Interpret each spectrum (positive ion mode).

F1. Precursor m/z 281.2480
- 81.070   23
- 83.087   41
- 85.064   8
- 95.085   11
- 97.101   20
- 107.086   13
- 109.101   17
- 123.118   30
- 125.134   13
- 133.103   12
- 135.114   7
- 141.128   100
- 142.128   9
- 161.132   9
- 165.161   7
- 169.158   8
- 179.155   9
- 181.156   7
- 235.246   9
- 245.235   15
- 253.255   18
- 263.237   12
Ion formula C18H33O2+; adduct and structure open. This scan alone may not settle the call. (p = 0.97). Eluted at 6.6 min.
Annotated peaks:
m/z 263.237 C18H31O+ (loss of H2O)
m/z 169.158 C11H21O+ (loss of C7H12O)
m/z 141.128 C9H17O+ (loss of C9H16O)
m/z 109.101 C8H13+ (loss of C10H20O2)
m/z 107.086 C8H11+ (loss of C10H22O2)
m/z 97.101 C7H13+ (loss of C11H20O2)
m/z 95.085 C7H11+ (loss of C11H22O2)
m/z 85.064 C5H9O+ (loss of C13H24O)
m/z 81.070 C6H9+

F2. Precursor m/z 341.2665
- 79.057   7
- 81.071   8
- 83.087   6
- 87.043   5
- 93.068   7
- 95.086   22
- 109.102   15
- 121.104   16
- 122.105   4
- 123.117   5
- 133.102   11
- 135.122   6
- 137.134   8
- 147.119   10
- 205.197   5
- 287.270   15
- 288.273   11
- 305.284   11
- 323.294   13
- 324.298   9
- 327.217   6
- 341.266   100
Best ion formula, uncertain: C20H37O4+. This scan alone may not settle the call. Eluted at 6.6 min.

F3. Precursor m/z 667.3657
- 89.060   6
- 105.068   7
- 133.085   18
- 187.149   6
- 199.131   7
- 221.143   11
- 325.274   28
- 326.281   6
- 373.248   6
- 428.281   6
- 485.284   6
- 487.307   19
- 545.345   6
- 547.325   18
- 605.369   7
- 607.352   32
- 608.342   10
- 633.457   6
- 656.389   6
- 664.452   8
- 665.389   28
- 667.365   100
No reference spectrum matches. Formula: undetermined. By mass alone: 89.060 C4H9O2+. Often a marker: 89.060 (polyethylene glycol unit); isomers are possible. Eluted at 6.7 min.

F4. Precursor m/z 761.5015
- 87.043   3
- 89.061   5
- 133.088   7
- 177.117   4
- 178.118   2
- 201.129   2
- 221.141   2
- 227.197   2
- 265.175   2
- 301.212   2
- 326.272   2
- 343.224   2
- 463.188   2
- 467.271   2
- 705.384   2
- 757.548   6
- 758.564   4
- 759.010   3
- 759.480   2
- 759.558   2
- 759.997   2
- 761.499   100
Best ion formula, uncertain: C40H73O13+. This scan alone may not settle the call. Eluted at 6.7 min.

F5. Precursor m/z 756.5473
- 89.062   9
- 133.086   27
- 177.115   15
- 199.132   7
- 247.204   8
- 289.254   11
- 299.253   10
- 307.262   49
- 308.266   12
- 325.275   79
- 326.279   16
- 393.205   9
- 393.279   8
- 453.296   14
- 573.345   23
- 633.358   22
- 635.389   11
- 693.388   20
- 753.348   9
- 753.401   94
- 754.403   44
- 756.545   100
Likely formula C38H74O13 ([M+NH4]+, ion C38H78NO13+). Eluted at 6.7 min.

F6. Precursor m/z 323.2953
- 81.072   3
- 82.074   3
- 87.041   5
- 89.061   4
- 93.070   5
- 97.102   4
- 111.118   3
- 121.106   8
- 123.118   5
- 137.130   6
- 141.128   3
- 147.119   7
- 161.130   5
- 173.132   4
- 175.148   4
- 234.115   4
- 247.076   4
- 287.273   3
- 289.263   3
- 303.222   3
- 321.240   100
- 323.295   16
Ion formula C21H39O2+; adduct and structure open. This scan alone may not settle the call. Much of the strong signal is not assigned to this ion. Eluted at 6.7 min.

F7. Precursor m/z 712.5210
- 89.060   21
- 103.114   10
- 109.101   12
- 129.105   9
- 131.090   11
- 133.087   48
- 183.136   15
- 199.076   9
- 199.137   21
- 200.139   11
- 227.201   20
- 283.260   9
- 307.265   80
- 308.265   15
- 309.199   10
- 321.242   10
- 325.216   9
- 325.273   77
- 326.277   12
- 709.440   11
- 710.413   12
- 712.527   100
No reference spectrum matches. Formula: undetermined. By mass alone: 109.101 C8H13+, 89.060 C4H9O2+. Often a marker: 89.060 (polyethylene glycol unit); isomers are possible. Eluted at 6.7 min.

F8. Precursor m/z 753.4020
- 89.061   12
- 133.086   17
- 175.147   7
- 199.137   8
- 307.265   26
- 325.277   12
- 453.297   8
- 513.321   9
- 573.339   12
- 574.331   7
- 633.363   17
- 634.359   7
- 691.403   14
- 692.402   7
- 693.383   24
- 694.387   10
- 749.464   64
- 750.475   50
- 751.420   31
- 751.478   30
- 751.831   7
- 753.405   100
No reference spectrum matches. Formula: undetermined. Losses from the precursor: C2H4O2 to 693.383, C6H12O6 to 573.339. Eluted at 6.7 min.

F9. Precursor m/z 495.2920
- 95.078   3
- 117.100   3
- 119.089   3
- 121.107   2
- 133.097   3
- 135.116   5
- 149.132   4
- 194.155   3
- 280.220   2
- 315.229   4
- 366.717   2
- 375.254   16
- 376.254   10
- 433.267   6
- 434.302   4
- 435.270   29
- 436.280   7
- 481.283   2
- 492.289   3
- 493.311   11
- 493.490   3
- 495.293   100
Best ion formula, uncertain: C25H44NaO8+. (p = 0.58). Eluted at 6.7 min.
Annotated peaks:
m/z 495.293 precursor
m/z 435.270 C23H40NaO6+ (loss of C2H4O2)
m/z 375.254 C23H35O4+ (loss of C2H9NaO4)
m/z 315.229 C19H32NaO2+ (loss of C6H12O6)
m/z 149.132 C11H17+
m/z 135.116 C10H15+

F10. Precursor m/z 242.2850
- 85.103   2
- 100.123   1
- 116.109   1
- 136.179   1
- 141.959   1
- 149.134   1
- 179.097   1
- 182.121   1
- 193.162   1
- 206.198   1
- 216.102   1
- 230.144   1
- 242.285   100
Best ion formula, uncertain: C16H36N+. Eluted at 6.7 min.

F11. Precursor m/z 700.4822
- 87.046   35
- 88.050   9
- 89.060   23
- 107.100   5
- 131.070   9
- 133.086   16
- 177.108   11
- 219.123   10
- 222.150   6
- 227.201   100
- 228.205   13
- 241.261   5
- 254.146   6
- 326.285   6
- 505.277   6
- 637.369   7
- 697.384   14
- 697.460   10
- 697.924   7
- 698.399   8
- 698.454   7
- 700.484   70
[M+NH4]+ of C34H66O13; a weak lead is CCCCCCCCCCCC(=O)OCCOCCOCCOCCOCCOCCOCCOCCOCCOCCOC(C)=O or something close to it. This scan alone may not settle the call. (p = 0.69). Eluted at 6.7 min.
Possible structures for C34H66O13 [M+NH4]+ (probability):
CCCCCCCCCCCC(=O)OCCOCCOCCOCCOCCOCCOCCOCCOCCOCCOC(C)=O, p=69%
CCCCCCCCCCCC(=O)OCCOCCOCCOCCOCCOCCOCCOCCOCCOCCC(=O)OC, p=3%
other, p=28%
Annotated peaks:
m/z 700.484 precursor
m/z 326.285 C23H36N+
m/z 227.201 C14H27O2+
m/z 222.150 C13H20NO2+
m/z 219.123 C10H19O5+
m/z 131.070 C6H11O3+
m/z 89.060 C4H9O2+

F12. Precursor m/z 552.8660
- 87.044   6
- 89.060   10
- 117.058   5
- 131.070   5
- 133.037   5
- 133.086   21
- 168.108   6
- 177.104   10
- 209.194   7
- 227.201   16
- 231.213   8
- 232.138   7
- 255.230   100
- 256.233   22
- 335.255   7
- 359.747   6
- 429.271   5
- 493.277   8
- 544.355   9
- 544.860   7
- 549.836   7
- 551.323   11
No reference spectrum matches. Formula: undetermined. By mass alone: 89.060 C4H9O2+, 87.044 C4H7O2+. Eluted at 6.7 min.

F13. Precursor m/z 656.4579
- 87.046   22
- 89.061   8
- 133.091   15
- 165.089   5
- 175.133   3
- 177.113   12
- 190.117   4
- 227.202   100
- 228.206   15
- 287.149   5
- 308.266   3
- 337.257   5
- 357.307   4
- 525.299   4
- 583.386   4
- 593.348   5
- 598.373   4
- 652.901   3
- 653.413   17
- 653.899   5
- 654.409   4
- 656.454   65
Ion formula C32H66NO12+; adduct and structure open. This scan alone may not settle the call. Eluted at 6.7 min.

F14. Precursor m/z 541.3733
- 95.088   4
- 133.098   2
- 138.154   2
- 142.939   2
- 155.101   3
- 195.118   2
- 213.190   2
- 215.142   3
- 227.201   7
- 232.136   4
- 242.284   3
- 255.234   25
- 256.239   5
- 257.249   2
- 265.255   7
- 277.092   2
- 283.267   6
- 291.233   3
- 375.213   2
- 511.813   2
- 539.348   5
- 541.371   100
Best ion formula, uncertain: C30H53O8+. This scan alone may not settle the call. Eluted at 6.7 min.

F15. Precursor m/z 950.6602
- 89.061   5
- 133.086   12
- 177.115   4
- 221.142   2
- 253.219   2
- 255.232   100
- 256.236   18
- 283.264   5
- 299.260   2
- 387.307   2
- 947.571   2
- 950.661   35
[M+NH4]+ of C46H92O18; probably CCCCCCCCCCCCCC(=O)OCCOCCOCCOCCOCCOCCOCCOCCOCCOCCOCCOCCOCCOCCOCCOCCO or a near isomer. Likely class: Fatty Acyls. (p = 0.72). Eluted at 6.8 min.
Possible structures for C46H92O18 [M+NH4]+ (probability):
CCCCCCCCCCCCCC(=O)OCCOCCOCCOCCOCCOCCOCCOCCOCCOCCOCCOCCOCCOCCOCCOCCO, p=72%
other, p=28%
Annotated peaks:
m/z 950.661 precursor
m/z 283.264 C18H35O2+
m/z 255.232 C16H31O2+

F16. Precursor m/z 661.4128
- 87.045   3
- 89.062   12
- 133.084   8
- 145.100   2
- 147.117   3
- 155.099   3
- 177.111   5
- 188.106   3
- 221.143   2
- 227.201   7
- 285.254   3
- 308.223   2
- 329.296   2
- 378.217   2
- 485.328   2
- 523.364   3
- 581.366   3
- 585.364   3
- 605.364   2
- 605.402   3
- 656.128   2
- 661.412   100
Best ion formula, uncertain: C34H61O12+. This scan alone may not settle the call. Eluted at 6.8 min.

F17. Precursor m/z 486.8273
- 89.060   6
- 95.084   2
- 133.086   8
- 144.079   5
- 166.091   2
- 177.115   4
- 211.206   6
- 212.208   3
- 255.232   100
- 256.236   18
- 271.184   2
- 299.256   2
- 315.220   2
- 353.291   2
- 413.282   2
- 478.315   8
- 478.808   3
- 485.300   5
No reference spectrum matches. Formula: undetermined. By mass alone: 89.060 C4H9O2+. Eluted at 6.8 min.

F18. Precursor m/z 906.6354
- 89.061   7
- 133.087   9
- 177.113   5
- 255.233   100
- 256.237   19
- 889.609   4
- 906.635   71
[M+NH4]+ of C44H88O17; probably CCCCCCCCCCCCCC(=O)OCCOCCOCCOCCOCCOCCOCCOCCOCCOCCOCCOCCOCCOCCOCCO or a near isomer. Likely class: Fatty Acyls. (p = 0.78). Eluted at 6.8 min.
Possible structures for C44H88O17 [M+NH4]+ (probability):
CCCCCCCCCCCCCC(=O)OCCOCCOCCOCCOCCOCCOCCOCCOCCOCCOCCOCCOCCOCCOCCO, p=78%
other, p=22%
Annotated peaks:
m/z 906.635 precursor
m/z 255.233 C16H31O2+
m/z 177.113 C8H17O4+

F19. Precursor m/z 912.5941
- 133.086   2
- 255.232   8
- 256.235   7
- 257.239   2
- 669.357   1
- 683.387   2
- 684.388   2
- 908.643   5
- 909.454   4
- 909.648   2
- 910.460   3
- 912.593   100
Best ion formula, uncertain: C49H87NO12P+. This scan alone may not settle the call. Eluted at 6.8 min.

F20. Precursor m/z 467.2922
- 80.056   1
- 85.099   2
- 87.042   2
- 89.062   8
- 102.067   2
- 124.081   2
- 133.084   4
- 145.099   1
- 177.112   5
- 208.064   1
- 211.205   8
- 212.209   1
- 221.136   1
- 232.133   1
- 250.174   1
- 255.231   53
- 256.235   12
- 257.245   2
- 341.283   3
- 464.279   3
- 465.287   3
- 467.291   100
[M+Na]+ of C31H40O2; best candidate, uncertain: Menaquinone-4, CC(C)=CCCC(C)=CCCC(C)=CCCC(C)=CCC1=C(C)C(=O)c2ccccc2C1=O. This scan alone may not settle the call. (p = 0.53). Eluted at 6.8 min.
Possible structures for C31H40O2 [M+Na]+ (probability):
Menaquinone-4, CC(C)=CCCC(C)=CCCC(C)=CCCC(C)=CCC1=C(C)C(=O)c2ccccc2C1=O, p=53%
other, p=47%
Annotated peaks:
m/z 341.283 C24H37O+ (loss of C7H3NaO)
m/z 255.231 C16H31O2+
m/z 211.205 C14H27O+

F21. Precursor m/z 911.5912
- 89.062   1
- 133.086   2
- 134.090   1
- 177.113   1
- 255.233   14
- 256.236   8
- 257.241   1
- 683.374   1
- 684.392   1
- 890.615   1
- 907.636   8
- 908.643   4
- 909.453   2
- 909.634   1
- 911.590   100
[M+Na]+ of C44H88O17; probably CCCCCCCCCCCCCC(=O)OCCOCCOCCOCCOCCOCCOCCOCCOCCOCCOCCOCCOCCOCCOCCO or a near isomer. Eluted at 6.8 min.

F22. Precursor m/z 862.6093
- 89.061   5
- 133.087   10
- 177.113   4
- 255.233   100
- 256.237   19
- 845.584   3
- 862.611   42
[M+NH4]+ of C42H84O16; probably CCCCCCCCCCCCCC(=O)OCCOCCOCCOCCOCCOCCOCCOCCOCCOCCOCCOCCOCCOCCO or a near isomer. (p = 0.78). Eluted at 6.8 min.
Possible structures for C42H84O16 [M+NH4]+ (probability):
CCCCCCCCCCCCCC(=O)OCCOCCOCCOCCOCCOCCOCCOCCOCCOCCOCCOCCOCCOCCO, p=78%
other, p=22%
Annotated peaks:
m/z 862.611 precursor
m/z 255.233 C16H31O2+

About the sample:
Source: Homo sapiens
Mass spectrometer: maXis
Study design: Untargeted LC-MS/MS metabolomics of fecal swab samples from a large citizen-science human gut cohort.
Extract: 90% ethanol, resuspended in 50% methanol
Material: feces
Clinical group: healthy
Study: AmericanGut3K dataset
